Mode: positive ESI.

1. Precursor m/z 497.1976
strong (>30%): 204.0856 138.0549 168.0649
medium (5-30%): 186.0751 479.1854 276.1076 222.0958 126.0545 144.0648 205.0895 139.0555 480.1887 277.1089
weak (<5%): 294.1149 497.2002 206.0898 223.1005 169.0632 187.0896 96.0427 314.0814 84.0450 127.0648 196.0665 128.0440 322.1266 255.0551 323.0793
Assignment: Likely (NAG)(NAM)-None, CC(=O)NC1C(OC2C(CO)OC(O)C(NC(C)=O)C2OC(C)C(=O)O)OC(CO)C(O)C1O or a close isomer (C19H32N2O13, [M+H]+). Retention time: 0.5 min.
Peak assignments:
  497.2002 precursor
  479.1854 C19H31N2O12+
  276.1076 C11H18NO7+
  222.0958 C8H16NO6+
  204.0856 C8H14NO5+
  186.0751 C8H12NO4+
  168.0649 C8H10NO3+
  144.0648 C6H10NO3+
  138.0549 C7H8NO2+
  126.0545 C6H8NO2+
Ranked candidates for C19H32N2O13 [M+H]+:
  (NAG)(NAM)-None, CC(=O)NC1C(OC2C(CO)OC(O)C(NC(C)=O)C2OC(C)C(=O)O)OC(CO)C(O)C1O 23%
  beta-MurNAc-(1->4)-GlcpNAc, CC(=O)NC1C(O)OC(CO)C(OC2OC(CO)C(O)C(OC(C)C(=O)O)C2NC(C)=O)C1O 15%
  something else 62%

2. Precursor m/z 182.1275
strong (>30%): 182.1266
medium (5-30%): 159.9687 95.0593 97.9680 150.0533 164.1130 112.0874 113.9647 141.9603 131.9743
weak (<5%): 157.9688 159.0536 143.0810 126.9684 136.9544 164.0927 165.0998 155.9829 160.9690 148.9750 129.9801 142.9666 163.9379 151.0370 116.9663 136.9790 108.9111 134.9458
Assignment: Tentative composition C9H16N3O+. A better scan would help confirm this. Retention time: 0.6 min.

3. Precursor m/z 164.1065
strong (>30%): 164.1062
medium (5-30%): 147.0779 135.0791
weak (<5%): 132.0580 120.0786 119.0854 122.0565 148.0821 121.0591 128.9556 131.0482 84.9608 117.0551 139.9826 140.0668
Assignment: Tentative composition C10H14NO+. Retention time: 0.6 min.

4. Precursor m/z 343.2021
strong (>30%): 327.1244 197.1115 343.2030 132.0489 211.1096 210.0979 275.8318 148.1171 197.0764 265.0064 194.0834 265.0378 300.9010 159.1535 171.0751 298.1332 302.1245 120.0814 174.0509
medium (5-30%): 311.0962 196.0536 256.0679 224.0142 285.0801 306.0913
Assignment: Tentative composition C20H27N2O3+. A better scan would help confirm this. Much of the strong signal is not assigned to this ion. Retention time: 1.7 min.

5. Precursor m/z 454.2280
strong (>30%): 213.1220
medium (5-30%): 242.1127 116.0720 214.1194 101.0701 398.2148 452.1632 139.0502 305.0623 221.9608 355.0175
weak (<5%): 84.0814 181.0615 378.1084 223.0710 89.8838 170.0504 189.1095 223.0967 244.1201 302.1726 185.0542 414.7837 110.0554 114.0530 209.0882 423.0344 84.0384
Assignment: C20H32N5O7+; most likely C20H31N5O7 as [M+H]+. No structure assigned. A better scan would help confirm this. Retention time: 2.1 min.
Peak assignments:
  242.1127 C10H16N3O4+
  223.0710 C10H11N2O4+
  213.1220 C10H17N2O3+
  185.0542 C7H9N2O4+
  139.0502 C6H7N2O2+
  101.0701 C4H9N2O+
  84.0814 C5H10N+
Ranked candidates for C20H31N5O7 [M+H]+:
  CC(=O)NC(C)C(=O)NC(CCC(N)=O)C(=O)N1CCCC1C(=O)N1CCCC1C(=O)O (in silico) 14%
  something else 86%

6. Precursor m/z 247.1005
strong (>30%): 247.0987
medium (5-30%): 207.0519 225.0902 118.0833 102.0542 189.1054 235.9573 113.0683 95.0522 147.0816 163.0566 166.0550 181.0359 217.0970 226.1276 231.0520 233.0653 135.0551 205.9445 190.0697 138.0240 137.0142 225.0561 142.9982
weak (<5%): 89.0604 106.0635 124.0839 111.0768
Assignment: Low-mass fragments fit 89.0604 C4H9O2+. Commonly read as 89.0604 (polyethylene glycol unit), though other structures fit. Retention time: 2.6 min.

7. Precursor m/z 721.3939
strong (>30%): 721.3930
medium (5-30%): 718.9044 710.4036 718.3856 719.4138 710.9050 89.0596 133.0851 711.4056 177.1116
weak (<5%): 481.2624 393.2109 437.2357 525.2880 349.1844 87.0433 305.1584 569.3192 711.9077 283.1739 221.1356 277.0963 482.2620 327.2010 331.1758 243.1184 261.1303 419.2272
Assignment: Low-mass fragments fit 89.0596 C4H9O2+, 87.0433 C4H7O2+. Commonly read as 89.0596 (polyethylene glycol unit), though other structures fit. Retention time: 3.5 min.

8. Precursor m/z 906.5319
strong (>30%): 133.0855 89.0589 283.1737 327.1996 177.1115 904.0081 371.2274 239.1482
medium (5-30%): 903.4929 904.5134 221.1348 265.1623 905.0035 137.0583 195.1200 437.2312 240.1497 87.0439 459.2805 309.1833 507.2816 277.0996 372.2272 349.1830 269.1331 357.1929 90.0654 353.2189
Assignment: Tentative composition C52H76NO12+. This ion alone may not settle the call. Retention time: 3.5 min.
Peak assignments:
  437.2312 C27H33O5+
  372.2272 C23H32O4+•
  371.2274 C16H35O9+
  349.1830 C16H29O8+
  327.1996 C14H31O8+
  309.1833 C21H25O2+
  283.1737 C12H27O7+
  277.0996 C22H13+
  269.1331 C21H17+
  265.1623 C12H25O6+
  239.1482 C10H23O6+
  137.0583 C8H9O2+
  87.0439 C4H7O2+

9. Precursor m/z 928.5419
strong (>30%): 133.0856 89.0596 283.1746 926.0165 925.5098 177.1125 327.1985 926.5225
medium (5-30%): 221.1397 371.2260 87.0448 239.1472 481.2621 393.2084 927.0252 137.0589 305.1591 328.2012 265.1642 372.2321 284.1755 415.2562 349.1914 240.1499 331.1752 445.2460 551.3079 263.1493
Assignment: Low-mass fragments fit 89.0596 C4H9O2+, 87.0448 C4H7O2+. Commonly read as 89.0596 (polyethylene glycol unit), though other structures fit. Retention time: 3.5 min.

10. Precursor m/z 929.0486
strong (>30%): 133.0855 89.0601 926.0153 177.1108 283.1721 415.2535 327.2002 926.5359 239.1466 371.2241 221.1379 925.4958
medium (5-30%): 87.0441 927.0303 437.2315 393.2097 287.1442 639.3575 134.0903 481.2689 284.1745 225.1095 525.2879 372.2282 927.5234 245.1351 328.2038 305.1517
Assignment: Low-mass fragments fit 89.0601 C4H9O2+, 87.0441 C4H7O2+. Commonly read as 89.0601 (polyethylene glycol unit), though other structures fit. Retention time: 3.6 min.

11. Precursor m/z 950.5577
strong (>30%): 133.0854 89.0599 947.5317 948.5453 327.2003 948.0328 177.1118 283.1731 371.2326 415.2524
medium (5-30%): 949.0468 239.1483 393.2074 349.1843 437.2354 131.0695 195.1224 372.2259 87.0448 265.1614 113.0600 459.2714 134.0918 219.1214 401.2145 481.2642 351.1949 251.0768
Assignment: Low-mass fragments fit 113.0600 C6H9O2+, 89.0599 C4H9O2+, 87.0448 C4H7O2+. Commonly read as 89.0599 (polyethylene glycol unit), though other structures fit. Retention time: 3.6 min.

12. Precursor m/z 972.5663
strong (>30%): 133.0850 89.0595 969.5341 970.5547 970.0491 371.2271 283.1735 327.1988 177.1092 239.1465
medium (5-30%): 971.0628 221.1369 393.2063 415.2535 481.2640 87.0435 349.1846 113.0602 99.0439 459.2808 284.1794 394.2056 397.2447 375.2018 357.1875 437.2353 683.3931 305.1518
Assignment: Low-mass fragments fit 113.0602 C6H9O2+, 89.0595 C4H9O2+, 87.0435 C4H7O2+. Commonly read as 89.0595 (polyethylene glycol unit), though other structures fit. Retention time: 3.6 min.

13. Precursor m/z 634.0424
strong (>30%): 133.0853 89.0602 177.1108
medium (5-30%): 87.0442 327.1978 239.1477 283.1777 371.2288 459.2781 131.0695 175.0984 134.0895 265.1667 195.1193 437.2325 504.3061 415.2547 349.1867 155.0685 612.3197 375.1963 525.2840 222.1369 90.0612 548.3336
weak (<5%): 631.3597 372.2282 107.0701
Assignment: Low-mass fragments fit 89.0602 C4H9O2+, 87.0442 C4H7O2+. Commonly read as 89.0602 (polyethylene glycol unit), though other structures fit. Retention time: 3.6 min.

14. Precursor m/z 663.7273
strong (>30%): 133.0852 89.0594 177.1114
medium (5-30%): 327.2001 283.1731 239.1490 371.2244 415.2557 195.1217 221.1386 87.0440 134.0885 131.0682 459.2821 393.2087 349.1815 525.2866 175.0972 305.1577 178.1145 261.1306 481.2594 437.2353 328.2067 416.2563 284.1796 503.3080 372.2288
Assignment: Low-mass fragments fit 89.0594 C4H9O2+, 87.0440 C4H7O2+. Commonly read as 89.0594 (polyethylene glycol unit), though other structures fit. Retention time: 3.6 min.

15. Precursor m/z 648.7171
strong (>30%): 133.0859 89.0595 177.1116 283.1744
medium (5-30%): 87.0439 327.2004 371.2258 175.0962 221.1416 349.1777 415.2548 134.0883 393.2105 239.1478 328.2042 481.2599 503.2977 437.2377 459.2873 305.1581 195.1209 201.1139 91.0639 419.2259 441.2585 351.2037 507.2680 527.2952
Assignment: Low-mass fragments fit 89.0595 C4H9O2+, 87.0439 C4H7O2+. Commonly read as 89.0595 (polyethylene glycol unit), though other structures fit. Retention time: 3.6 min.

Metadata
Organism or sample type: Homo sapiens
Instrument: maXis
Study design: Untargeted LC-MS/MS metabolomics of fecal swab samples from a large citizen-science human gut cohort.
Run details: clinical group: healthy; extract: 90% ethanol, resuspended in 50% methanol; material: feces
Study: AmericanGut3K dataset
MassIVE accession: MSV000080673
